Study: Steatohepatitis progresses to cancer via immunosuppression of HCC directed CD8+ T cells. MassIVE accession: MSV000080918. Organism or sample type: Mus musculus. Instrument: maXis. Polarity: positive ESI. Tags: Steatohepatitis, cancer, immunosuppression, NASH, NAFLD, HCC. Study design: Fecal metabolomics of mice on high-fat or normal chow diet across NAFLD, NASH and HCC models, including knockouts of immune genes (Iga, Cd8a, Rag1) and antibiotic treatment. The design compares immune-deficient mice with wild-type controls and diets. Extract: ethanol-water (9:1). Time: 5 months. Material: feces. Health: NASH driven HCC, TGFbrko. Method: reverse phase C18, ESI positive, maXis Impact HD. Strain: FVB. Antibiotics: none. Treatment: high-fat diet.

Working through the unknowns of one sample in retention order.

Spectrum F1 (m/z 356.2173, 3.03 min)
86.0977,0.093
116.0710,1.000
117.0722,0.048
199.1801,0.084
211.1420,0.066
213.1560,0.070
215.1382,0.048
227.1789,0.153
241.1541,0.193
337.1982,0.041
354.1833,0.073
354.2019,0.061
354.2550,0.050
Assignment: C17H30N3O5+; most likely C17H29N3O5 as [M+H]+. No structure assigned. Estimated probability 0.85.
Peak formulas, by exact mass: 116.0710 C5H10NO2+ | 199.1801 C11H23N2O+ | 215.1382 C10H19N2O3+ | 241.1541 C12H21N2O3+

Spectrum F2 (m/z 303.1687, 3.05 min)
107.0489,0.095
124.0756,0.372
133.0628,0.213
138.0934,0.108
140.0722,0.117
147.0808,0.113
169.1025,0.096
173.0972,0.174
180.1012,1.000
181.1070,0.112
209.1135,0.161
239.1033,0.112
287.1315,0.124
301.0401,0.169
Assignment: C17H23N2O3+; most likely C17H22N2O3 as [M+H]+. No structure assigned. This scan alone may not settle the call. Estimated probability 0.80.
Peak formulas, by exact mass: 107.0489 C7H7O+ | 124.0756 C7H10NO+ | 147.0808 C10H11O+ | 173.0972 C12H13O+ | 180.1012 C10H14NO2+

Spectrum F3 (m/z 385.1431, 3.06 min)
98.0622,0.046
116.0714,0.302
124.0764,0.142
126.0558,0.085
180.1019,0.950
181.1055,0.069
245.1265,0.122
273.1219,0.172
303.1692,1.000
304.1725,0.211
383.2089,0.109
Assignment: Low-mass fragments fit 126.0558 C6H8NO2+, 124.0764 C7H10NO+, 116.0714 C5H10NO2+.

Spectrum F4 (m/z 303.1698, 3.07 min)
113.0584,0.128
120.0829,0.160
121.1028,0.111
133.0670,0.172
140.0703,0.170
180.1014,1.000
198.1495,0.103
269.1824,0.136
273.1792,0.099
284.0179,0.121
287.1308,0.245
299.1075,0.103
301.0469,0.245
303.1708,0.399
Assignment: C17H23N2O3+; most likely C17H22N2O3 as [M+H]+. No structure assigned.

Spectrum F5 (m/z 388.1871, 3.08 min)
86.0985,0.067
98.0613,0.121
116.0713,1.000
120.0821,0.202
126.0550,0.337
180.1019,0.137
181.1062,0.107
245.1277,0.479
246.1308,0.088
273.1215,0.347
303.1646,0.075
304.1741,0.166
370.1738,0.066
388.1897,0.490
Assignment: C20H26N3O5+; most likely C20H25N3O5 as [M+H]+. No structure assigned. This scan alone may not settle the call. Estimated probability 0.75.
Peak formulas, by exact mass: 116.0713 C5H10NO2+ | 126.0550 C6H8NO2+ | 180.1019 C10H14NO2+ | 245.1277 C14H17N2O2+ | 388.1897 C20H26N3O5+ (precursor)

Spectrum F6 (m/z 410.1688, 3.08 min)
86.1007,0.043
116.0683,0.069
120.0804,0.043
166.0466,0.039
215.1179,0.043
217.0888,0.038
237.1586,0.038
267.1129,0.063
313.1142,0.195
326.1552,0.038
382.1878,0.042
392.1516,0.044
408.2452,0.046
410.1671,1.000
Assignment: The ion is C20H25N3NaO5+. Another ion of the same compound would help confirm this.

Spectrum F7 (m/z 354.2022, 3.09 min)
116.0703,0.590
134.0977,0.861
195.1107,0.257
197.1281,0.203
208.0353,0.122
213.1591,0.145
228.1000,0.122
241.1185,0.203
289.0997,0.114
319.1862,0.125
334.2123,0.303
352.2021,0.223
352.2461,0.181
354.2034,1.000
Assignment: The ion is C17H28N3O5+. This scan alone may not settle the call.

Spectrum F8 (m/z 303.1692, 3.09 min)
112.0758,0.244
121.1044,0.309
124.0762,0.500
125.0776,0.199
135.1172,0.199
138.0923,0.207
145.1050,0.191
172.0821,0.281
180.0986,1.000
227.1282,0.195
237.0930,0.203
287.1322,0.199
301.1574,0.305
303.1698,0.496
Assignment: Ion formula probably C17H23N2O3+. This scan alone may not settle the call. Some main peaks are unassigned, so the spectrum may be mixed.

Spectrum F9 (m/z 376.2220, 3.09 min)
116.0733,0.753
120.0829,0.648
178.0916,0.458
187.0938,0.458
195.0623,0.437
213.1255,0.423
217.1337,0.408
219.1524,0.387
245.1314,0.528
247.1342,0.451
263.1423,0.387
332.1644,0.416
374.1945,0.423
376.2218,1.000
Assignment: Ion formula probably C20H30N3O4+. This scan alone may not settle the call.

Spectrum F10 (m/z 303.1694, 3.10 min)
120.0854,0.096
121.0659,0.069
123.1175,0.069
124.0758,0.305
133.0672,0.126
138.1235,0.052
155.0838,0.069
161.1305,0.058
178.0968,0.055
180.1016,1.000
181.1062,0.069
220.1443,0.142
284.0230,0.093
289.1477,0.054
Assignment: C17H23N2O3+; most likely C17H22N2O3 as [M+H]+. No structure assigned. Estimated probability 0.86.
Peak formulas, by exact mass: 121.0659 C8H9O+ | 123.1175 C9H15+ | 124.0758 C7H10NO+ | 180.1016 C10H14NO2+

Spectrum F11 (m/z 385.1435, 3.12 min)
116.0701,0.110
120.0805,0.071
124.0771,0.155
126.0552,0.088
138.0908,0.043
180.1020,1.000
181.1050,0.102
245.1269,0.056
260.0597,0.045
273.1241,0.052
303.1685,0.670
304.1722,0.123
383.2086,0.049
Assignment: Low-mass fragments fit 120.0805 C8H10N+, 116.0701 C5H10NO2+.

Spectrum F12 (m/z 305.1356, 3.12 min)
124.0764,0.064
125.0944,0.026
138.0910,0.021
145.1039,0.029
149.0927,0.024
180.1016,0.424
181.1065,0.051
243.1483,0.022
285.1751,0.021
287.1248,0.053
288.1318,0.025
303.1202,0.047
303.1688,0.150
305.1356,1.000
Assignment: Mass differences fit H2O to 287.1248. Low-mass fragments fit 124.0764 C7H10NO+.

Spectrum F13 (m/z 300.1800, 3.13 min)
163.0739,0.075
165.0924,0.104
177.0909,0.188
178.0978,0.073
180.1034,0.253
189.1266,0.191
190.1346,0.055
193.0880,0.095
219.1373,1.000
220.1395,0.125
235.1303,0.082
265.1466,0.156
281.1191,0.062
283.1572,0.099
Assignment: Ion formula probably C15H26NO5+. This scan alone may not settle the call. Estimated probability 0.85.
Peak formulas, by exact mass: 189.1266 C13H17O+ | 219.1373 C14H19O2+

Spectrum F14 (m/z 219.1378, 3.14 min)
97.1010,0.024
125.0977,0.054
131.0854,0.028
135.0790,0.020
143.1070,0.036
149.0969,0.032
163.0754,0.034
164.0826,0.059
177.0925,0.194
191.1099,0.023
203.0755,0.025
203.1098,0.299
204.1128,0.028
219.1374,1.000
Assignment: Ion formula probably C14H19O2+.

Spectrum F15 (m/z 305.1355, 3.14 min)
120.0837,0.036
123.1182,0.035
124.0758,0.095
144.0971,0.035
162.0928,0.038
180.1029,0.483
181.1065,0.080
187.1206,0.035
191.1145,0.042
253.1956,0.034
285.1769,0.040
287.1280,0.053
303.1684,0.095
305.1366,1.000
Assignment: Ion formula probably C15H22NaO5+. Another ion of the same compound would help confirm this.

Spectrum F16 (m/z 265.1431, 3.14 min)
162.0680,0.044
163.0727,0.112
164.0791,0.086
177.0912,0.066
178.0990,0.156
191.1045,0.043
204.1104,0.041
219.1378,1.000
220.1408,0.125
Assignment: The ion is C15H21O4+. This scan alone may not settle the call. Estimated probability 0.93.
Peak formulas, by exact mass: 177.0912 C11H13O2+ | 178.0990 C11H14O2+• | 219.1378 C14H19O2+

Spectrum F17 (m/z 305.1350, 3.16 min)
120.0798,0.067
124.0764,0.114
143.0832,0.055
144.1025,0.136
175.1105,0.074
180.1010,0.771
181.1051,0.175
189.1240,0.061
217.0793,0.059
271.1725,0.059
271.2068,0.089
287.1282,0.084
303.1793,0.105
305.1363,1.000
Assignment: Ion formula probably C15H22NaO5+. Another ion of the same compound would help confirm this.

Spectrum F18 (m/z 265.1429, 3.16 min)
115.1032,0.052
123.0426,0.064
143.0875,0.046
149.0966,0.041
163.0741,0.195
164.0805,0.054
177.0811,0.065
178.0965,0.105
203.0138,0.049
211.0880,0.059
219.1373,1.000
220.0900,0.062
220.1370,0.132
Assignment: C15H21O4+; most likely C15H20O4 as [M+H]+. No structure assigned. Estimated probability 0.74.
Peak formulas, by exact mass: 149.0966 C10H13O+ | 219.1373 C14H19O2+

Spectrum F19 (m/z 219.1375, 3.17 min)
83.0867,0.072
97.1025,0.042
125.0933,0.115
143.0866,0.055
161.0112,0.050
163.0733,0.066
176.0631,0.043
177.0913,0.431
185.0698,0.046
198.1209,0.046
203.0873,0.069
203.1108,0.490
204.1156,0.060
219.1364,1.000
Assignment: Mass differences fit C3H6 to 177.0913. Low-mass fragments fit 143.0866 C11H11+.

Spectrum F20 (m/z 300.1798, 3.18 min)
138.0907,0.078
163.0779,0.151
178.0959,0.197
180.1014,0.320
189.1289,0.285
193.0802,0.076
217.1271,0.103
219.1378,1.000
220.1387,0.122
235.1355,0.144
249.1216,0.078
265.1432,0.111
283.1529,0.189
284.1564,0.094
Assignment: Ion formula probably C15H26NO5+. This scan alone may not settle the call. Estimated probability 0.85.
Peak formulas, by exact mass: 138.0907 C8H12NO+ | 180.1014 C10H14NO2+ | 219.1378 C14H19O2+ | 265.1432 C15H21O4+ | 283.1529 C15H23O5+

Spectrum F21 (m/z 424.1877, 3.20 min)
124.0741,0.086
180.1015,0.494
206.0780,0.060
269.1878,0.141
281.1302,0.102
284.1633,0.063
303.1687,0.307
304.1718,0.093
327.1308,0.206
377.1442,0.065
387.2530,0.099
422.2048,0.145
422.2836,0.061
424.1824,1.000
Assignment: Unknown.

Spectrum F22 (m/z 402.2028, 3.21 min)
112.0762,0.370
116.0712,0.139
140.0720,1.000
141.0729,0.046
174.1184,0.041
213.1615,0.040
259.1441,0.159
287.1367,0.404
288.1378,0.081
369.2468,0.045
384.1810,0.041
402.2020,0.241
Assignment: Ion formula probably C21H28N3O5+. This scan alone may not settle the call.

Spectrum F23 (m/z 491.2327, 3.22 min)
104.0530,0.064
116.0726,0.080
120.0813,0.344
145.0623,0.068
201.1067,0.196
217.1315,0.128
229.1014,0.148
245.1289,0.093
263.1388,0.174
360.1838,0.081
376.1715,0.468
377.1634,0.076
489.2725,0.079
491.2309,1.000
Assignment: C24H35N4O5S+; most likely C24H34N4O5S as [M+H]+. No structure assigned. Likely class: Polypeptides. Estimated probability 0.89.
Peak formulas, by exact mass: 104.0530 C4H10NS+ | 120.0813 C8H10N+ | 201.1067 C9H17N2OS+ | 245.1289 C14H17N2O2+ | 263.1388 C14H19N2O3+ | 360.1838 C17H30NO5S+ | 491.2309 C24H35N4O5S+ (precursor)
Chance of each structure for C24H34N4O5S [M+H]+: CSCCC(N)C(=O)N1CCCC1C(=O)NC(Cc1ccccc1)C(=O)N1CCCC1C(=O)O (in silico): 22% | something else: 78%

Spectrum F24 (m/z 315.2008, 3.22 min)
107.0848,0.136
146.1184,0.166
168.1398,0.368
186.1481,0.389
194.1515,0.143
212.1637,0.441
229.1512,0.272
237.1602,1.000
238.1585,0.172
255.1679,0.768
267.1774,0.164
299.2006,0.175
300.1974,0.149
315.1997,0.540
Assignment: Low-mass fragments fit 146.1184 C7H16NO2+, 107.0848 C8H11+.

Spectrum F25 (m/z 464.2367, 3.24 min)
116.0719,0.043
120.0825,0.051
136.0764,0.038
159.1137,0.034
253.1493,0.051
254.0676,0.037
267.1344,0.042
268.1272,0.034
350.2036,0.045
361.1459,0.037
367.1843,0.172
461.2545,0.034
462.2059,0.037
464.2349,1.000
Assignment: [M+Na]+ of C21H35N3O7; a weak lead is COC(=O)CCC(=O)NC(CC(C)C)C(=O)NC(C(=O)N1CCCC1C(=O)O)C(C)C or something close to it. Likely class: Carboxylic acids and derivatives. Another ion of the same compound would help confirm this. Estimated probability 0.50.
Peak formulas, by exact mass: 136.0764 C8H10NO+ | 268.1272 C10H19N3NaO4+ | 350.2036 C16H29N3NaO4+ | 367.1843 C16H28N2NaO6+ | 464.2349 C21H35N3NaO7+ (precursor)

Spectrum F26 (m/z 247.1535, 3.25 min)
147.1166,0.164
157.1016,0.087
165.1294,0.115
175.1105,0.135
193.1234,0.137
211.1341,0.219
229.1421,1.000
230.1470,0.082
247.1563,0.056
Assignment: The ion is C12H23O5+. Another ion of the same compound would help confirm this.

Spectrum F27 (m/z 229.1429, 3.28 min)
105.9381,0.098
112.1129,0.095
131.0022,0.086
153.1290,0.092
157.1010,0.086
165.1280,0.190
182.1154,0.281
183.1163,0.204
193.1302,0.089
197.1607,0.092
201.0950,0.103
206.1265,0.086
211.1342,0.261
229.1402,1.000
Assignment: Mass differences fit CH2O2 + H2O to 165.1280. Low-mass fragments fit 165.1280 C11H17O+, 112.1129 C7H14N+.

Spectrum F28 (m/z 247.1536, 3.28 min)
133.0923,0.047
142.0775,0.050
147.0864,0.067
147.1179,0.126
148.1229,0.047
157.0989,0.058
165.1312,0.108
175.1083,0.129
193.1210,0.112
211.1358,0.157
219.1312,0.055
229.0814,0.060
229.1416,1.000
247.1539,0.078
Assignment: The ion is C12H23O5+. Another ion of the same compound would help confirm this.

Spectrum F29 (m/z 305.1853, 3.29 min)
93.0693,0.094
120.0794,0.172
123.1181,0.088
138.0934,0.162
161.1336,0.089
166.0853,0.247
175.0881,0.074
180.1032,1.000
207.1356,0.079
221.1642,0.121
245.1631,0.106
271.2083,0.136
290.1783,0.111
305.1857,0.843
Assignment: Ion formula probably C17H25N2O3+. Estimated probability 0.59.
Peak formulas, by exact mass: 93.0693 C7H9+ | 161.1336 C12H17+ | 180.1032 C10H14NO2+ | 221.1642 C13H21N2O+ | 305.1857 C17H25N2O3+ (precursor)
